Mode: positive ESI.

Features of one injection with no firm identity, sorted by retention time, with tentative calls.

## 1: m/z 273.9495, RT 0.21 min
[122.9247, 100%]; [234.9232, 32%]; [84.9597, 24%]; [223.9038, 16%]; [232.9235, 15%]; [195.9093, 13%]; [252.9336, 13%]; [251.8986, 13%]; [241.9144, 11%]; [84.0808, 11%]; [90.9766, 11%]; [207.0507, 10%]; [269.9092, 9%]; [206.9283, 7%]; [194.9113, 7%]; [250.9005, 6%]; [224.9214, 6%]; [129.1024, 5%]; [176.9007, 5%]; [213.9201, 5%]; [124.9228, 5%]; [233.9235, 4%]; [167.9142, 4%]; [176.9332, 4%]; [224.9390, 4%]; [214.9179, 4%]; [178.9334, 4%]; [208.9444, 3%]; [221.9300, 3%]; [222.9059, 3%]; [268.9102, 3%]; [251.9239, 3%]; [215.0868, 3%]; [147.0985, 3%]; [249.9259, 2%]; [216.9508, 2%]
Likely inorganic or metal-containing ion. Estimated probability 0.80.

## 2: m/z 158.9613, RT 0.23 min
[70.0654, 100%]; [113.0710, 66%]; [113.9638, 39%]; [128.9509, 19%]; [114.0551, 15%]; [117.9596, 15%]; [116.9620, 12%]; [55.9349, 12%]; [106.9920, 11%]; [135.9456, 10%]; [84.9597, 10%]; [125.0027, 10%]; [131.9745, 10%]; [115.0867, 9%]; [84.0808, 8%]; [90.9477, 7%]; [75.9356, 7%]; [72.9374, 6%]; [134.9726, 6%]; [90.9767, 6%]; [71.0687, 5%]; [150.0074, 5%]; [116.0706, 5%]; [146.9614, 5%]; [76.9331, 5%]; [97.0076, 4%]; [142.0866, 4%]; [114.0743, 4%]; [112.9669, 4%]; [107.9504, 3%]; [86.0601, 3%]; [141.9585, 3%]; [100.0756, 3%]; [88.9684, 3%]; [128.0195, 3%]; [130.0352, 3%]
Reads as iron adduct ion (FeC3H5NO3+). This scan alone may not settle the call. Estimated probability 0.95.

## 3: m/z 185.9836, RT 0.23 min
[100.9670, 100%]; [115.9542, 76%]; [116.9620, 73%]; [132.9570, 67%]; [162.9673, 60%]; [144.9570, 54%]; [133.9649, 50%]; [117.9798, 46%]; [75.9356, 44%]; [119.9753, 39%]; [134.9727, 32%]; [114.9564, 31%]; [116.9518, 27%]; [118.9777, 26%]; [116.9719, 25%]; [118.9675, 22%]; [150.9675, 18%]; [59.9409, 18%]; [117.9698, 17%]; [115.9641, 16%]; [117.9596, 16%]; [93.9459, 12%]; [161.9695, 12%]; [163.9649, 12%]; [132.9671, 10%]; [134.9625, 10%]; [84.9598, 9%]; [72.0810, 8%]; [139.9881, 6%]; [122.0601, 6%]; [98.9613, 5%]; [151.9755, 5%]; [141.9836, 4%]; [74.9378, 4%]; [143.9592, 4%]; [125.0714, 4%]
Likely inorganic or metal-containing ion. Estimated probability 0.80.
